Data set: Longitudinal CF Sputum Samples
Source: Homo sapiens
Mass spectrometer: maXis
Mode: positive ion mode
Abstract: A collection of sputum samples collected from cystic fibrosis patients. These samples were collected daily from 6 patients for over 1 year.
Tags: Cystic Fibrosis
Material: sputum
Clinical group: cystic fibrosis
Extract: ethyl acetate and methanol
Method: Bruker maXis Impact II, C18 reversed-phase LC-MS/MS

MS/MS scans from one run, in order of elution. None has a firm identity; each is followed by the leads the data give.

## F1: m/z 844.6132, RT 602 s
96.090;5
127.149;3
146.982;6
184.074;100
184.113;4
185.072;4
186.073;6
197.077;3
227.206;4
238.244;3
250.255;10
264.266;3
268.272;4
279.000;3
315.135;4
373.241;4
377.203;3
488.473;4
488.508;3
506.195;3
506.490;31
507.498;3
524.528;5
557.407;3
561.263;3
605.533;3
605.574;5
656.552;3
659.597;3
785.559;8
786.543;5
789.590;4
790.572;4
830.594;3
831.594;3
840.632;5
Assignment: Best ion formula, uncertain: C48H88NNaO7P+. This scan alone may not settle the call. Confidence 0.86.
Assigned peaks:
186.073 C6H13NNaO4+
786.543 C44H78NNaO7P+ (C4H10 lost)

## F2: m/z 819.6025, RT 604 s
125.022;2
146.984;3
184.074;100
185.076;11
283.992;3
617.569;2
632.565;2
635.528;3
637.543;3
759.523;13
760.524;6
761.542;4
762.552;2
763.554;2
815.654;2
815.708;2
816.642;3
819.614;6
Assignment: Tentatively the lipid SM 42:7;O3 (C47H83N2O7P, [M+H]+). Confidence 0.65.
Assigned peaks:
759.523 C45H76O7P+ (C2H8N2 lost)
761.542 C45H78O7P+ (C2H6N2 lost)

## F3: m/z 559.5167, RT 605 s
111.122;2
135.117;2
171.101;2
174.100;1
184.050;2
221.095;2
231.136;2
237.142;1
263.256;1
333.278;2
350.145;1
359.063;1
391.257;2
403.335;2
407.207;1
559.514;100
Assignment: The ion is C34H68N2NaO2+. This ion alone may not settle the call.

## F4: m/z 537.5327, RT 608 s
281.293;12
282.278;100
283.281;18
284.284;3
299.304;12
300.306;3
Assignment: [M+H]+ of C34H68N2O2; a weak lead is N-[2-(hexadecanoylamino)ethyl]hexadecanamide, CCCCCCCCCCCCCCCC(=O)NCCNC(=O)CCCCCCCCCCCCCCC or something close to it. Confidence 0.68.
Assigned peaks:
281.293 C18H37N2+
282.278 C18H36NO+
299.304 C18H39N2O+
Candidates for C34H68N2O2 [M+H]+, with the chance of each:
N-[2-(hexadecanoylamino)ethyl]hexadecanamide, CCCCCCCCCCCCCCCC(=O)NCCNC(=O)CCCCCCCCCCCCCCC 0.68
something else 0.32

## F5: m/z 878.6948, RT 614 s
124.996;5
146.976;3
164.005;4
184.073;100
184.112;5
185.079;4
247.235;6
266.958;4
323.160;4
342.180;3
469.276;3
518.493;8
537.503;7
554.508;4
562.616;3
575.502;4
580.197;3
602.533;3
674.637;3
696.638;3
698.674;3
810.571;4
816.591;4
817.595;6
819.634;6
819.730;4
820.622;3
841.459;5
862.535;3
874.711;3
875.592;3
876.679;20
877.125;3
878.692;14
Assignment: C52H97NO7P+; most likely C52H96NO7P as [M+H]+. No structure assigned. Confidence 0.75.
Assigned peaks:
184.112 C13H14N+
518.493 C34H64NO2+
537.503 C38H65O+
575.502 C37H67O4+
878.692 C52H97NO7P+ precursor

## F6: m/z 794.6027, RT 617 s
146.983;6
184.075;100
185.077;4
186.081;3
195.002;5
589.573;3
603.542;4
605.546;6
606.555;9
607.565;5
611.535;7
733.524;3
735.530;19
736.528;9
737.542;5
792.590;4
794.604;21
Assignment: Best ion formula, uncertain: C46H85NO7P+. This scan alone may not settle the call. Confidence 0.83.
Assigned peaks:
146.983 C4H4O4P+
607.565 C39H75O4+
735.530 C43H76O7P+ (C3H9N lost)
736.528 C42H75NO7P+ (C4H10 lost)
737.542 C43H78O7P+ (C3H7N lost)
794.604 C46H85NO7P+ precursor

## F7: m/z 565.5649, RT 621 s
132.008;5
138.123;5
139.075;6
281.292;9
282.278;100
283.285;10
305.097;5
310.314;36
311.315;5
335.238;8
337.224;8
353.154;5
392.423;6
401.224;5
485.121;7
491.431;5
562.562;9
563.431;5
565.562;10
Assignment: [M+H]+ of C36H72N2O2; a weak lead is N-[2-(hexadecanoylamino)ethyl]octadecanamide, CCCCCCCCCCCCCCCCCC(=O)NCCNC(=O)CCCCCCCCCCCCCCC or something close to it. This scan alone may not settle the call. Confidence 0.69.
Assigned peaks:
139.075 C8H11O2+
281.292 C18H37N2+
282.278 C18H36NO+
392.423 C27H54N+
565.562 C36H73N2O2+ precursor
Candidates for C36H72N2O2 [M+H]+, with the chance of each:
N-[2-(hexadecanoylamino)ethyl]octadecanamide, CCCCCCCCCCCCCCCCCC(=O)NCCNC(=O)CCCCCCCCCCCCCCC 0.69
something else 0.31

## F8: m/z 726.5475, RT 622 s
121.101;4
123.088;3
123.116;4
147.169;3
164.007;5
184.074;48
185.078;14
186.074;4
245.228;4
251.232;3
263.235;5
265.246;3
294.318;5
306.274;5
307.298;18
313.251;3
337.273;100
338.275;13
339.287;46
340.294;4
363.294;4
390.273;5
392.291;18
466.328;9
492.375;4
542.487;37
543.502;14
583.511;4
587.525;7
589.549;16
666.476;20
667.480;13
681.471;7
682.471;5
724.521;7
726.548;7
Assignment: C41H77NO7P+; most likely C41H76NO7P as [M+H]+. No structure assigned. This scan alone may not settle the call. Confidence 0.89.
Assigned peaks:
263.235 C18H31O+
307.298 C21H39O+
337.273 C21H37O3+
339.287 C21H39O3+
390.273 C20H41NO4P+
466.328 C23H49NO6P+
726.548 C41H77NO7P+ precursor

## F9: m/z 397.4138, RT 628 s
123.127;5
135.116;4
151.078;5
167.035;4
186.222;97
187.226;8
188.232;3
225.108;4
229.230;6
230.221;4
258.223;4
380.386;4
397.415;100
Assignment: Best ion formula, uncertain: C25H53N2O+. This scan alone may not settle the call. Confidence 0.84.
Assigned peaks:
135.116 C10H15+
186.222 C12H28N+
397.415 C25H53N2O+ precursor
Candidates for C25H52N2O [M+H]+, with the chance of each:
1,3-didodecylurea, CCCCCCCCCCCCNC(=O)NCCCCCCCCCCCC 0.28
something else 0.72

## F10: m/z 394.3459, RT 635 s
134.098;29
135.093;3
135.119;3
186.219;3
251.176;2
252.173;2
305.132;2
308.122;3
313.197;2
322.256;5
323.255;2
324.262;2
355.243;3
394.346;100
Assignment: Best ion formula, uncertain: C28H44N+. This scan alone may not settle the call.

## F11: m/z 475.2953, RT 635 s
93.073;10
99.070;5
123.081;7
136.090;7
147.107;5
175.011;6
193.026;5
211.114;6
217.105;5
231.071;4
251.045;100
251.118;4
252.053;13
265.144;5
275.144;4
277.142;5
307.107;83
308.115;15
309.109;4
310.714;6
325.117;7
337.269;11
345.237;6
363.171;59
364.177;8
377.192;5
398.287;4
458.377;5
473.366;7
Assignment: [M+H]+ of C28H43O4P; best candidate, uncertain: bis(2,4-ditert-butylphenyl) hydrogen phosphate, CC(C)(C)c1ccc(OP(=O)(O)Oc2ccc(C(C)(C)C)cc2C(C)(C)C)c(C(C)(C)C)c1. Likely class: Organic phosphoric acids and derivatives. Confidence 0.67.
Assigned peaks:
123.081 C8H11O+
251.045 C12H12O4P+
307.107 C16H20O4P+
363.171 C20H28O4P+
Candidates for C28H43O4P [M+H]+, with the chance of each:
bis(2,4-ditert-butylphenyl) hydrogen phosphate, CC(C)(C)c1ccc(OP(=O)(O)Oc2ccc(C(C)(C)C)cc2C(C)(C)C)c(C(C)(C)C)c1 0.67
something else 0.33

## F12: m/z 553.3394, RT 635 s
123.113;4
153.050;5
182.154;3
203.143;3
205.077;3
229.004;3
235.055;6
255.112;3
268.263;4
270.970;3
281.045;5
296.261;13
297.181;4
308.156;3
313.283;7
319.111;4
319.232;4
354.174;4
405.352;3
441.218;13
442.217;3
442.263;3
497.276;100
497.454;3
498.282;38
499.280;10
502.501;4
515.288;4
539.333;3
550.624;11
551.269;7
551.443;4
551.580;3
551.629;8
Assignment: Best ion formula, uncertain: C32H51NaO4P+. This ion alone may not settle the call. Confidence 0.70.
Assigned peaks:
441.218 C24H35NaO4P+
497.276 C28H43NaO4P+ (C4H8 lost)

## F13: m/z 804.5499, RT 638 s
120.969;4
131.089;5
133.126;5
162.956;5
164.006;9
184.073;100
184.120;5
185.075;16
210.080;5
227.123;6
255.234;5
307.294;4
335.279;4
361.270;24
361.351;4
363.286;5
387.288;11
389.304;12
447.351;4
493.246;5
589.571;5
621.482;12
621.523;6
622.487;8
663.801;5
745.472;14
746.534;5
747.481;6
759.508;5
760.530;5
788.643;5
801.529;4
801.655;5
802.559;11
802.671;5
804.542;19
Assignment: Likely the lipid PC 38:7 (C46H78NO8P, [M+H]+). Confidence 0.80.
Assigned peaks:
120.969 C2H2O4P+
335.279 C18H39O5+
361.270 C23H37O3+
363.286 C23H39O3+
387.288 C25H39O3+
389.304 C25H41O3+
589.571 C43H73+
745.472 C43H70O8P+ (C3H9N lost)
760.530 C44H75NO7P+ (C2H4O lost)
804.542 C46H79NO8P+ precursor

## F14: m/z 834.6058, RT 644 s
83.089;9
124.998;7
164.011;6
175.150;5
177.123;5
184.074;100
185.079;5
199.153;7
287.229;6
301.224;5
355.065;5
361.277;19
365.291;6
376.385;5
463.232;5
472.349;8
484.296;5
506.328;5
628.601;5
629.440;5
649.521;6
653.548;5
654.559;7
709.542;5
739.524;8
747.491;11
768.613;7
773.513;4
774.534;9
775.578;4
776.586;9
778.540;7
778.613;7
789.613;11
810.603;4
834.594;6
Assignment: Tentatively the lipid PC 40:6 (C48H84NO8P, [M+H]+). This scan alone may not settle the call. Confidence 0.67.
Assigned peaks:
164.011 C4H7NO4P+
628.601 C42H78NO2+
739.524 C42H76O8P+ (C6H9N lost)
747.491 C43H72O8P+ (C5H13N lost)
774.534 C45H77NO7P+ (C3H8O lost)
778.540 C44H77NO8P+ (C4H8 lost)
834.594 C48H85NO8P+ precursor

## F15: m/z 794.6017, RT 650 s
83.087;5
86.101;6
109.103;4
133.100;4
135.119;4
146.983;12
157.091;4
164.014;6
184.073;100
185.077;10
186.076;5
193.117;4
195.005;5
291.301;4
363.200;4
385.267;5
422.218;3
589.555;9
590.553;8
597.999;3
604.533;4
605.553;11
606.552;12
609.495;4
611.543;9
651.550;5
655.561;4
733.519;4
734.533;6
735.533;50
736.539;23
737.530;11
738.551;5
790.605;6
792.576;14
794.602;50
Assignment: Tentatively the lipid PC O-38:5 (C46H84NO7P, [M+H]+). Confidence 0.58.
Assigned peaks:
133.100 C10H13+
146.983 C4H4O4P+
291.301 C21H39+
589.555 C39H73O3+
605.553 C39H73O4+
606.552 C35H77NO4P+
611.543 C41H71O3+
735.533 C43H76O7P+ (C3H9N lost)
794.602 C46H85NO7P+ precursor

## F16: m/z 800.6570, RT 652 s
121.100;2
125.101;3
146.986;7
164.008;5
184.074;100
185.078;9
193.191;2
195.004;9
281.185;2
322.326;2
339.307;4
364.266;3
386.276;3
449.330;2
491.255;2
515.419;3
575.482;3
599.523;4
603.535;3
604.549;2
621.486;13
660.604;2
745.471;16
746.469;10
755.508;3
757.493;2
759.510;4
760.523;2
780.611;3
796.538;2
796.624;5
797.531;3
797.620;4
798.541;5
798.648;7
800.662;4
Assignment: C46H91NO7P+; most likely C46H90NO7P as [M+H]+. No structure assigned. Confidence 0.89.
Assigned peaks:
195.004 C5H8O6P+
621.486 C34H70O7P+
